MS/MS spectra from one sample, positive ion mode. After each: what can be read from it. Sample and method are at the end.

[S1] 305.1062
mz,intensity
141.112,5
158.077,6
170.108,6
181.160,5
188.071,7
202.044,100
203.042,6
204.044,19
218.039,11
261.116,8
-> Formula candidates: C14H17N4O2S+, score 0.32. tR 83 s.

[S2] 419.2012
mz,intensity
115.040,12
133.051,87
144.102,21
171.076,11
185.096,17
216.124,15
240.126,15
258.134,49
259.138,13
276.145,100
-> Neutral losses: C8H13NO5 to 216.124. Small ions: 115.040 C5H7O3+. tR 144 s.

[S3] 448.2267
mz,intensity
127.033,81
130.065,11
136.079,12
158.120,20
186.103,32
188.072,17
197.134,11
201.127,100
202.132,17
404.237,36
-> Neutral losses: CO2 to 404.237. Small ions: 130.065 C9H8N+. Formula candidates: C23H34N3O4S+, score 0.08. tR 188 s.

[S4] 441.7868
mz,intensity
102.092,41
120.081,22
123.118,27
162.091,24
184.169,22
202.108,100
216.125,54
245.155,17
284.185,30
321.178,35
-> Small ions: 123.118 C9H15+, 120.081 C8H10N+, 102.092 C5H12NO+. Commonly read as 120.081 (phenylalanine immonium), though other structures fit. tR 212 s.

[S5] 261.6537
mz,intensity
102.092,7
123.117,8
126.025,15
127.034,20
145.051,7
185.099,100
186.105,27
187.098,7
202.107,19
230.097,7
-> Not annotated. tR 232 s.

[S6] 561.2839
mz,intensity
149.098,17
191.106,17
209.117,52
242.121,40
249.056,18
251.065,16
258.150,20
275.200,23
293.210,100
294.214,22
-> Small ions: 149.098 C10H13O+. tR 252 s.

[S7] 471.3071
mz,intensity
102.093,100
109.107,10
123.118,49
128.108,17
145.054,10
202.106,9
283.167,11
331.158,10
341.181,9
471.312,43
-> Small ions: 128.108 C7H14NO+. tR 265 s.

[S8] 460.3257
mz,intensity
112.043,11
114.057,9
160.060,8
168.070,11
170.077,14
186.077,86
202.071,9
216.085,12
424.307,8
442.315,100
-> Ion formula probably C24H46NO7+. Estimated probability 0.84. tR 348 s.
Assigned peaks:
  m/z 160.060 C6H10NO4+
  m/z 186.077 C8H12NO4+
  m/z 202.071 C8H12NO5+
  m/z 424.307 C24H42NO5+ loss of 2 H2O
  m/z 442.315 C24H44NO6+ loss of H2O

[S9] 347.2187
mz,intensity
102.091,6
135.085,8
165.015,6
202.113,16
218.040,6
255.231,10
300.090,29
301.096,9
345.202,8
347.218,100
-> Ion formula probably C19H32NaO4+. This ion alone may not settle the call. tR 352 s.

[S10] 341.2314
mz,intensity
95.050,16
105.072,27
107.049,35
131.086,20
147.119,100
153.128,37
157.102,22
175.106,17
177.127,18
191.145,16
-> Ion formula probably C19H33O5+. This ion alone may not settle the call. tR 365 s.

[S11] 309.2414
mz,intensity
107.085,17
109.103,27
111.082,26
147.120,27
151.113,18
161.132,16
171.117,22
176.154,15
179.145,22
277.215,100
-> Composition C19H33O3+; not identified further. This scan alone may not settle the call. tR 424 s.

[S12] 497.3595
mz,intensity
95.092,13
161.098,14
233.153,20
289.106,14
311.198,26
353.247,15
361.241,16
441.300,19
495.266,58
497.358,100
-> Neutral losses: C4H8 to 441.300. tR 485 s.

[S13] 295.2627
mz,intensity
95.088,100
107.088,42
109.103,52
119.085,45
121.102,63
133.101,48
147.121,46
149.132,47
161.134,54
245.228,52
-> Composition C19H35O2+; not identified further. Much of the strong signal is not assigned to this ion. tR 495 s.

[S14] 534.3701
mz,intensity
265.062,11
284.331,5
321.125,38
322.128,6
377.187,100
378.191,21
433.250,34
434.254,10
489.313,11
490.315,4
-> Neutral losses: C2H7N to 489.313. Formula candidates: C31H53NO4P+, score 0.69. If right, neutral C31H52NO4P, [M+H]+. Under C31H53NO4P+: main product ions: 489.313 C29H46O4P+, 433.250 C25H38O4P+, 377.187 C21H30O4P+, 321.125 C17H22O4P+, 284.331 C19H42N+, 265.062 C13H14O4P+. tR 512 s.

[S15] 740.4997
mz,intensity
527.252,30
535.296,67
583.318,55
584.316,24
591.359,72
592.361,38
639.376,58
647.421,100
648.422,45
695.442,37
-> Neutral losses: C2H7N to 695.442. tR 546 s.

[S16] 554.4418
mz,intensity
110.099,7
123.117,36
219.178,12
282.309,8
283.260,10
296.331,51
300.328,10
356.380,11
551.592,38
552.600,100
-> Ion formula probably C32H60NO6+. Much of the strong signal is not assigned to this ion. tR 564 s.

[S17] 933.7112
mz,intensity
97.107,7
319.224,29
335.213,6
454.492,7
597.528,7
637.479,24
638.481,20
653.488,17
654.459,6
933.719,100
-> Ion formula probably C57H98NaO8+. tR 717 s.
Assigned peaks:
  m/z 319.224 C18H32NaO3+
  m/z 637.479 C39H66NaO5+
  m/z 638.481 C37H66O8+•
  m/z 933.719 C57H98NaO8+ (precursor)

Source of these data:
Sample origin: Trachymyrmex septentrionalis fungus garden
MS platform: maXis
Material: fungus garden
Extract: dichloromethane:methanol 2:1
Method: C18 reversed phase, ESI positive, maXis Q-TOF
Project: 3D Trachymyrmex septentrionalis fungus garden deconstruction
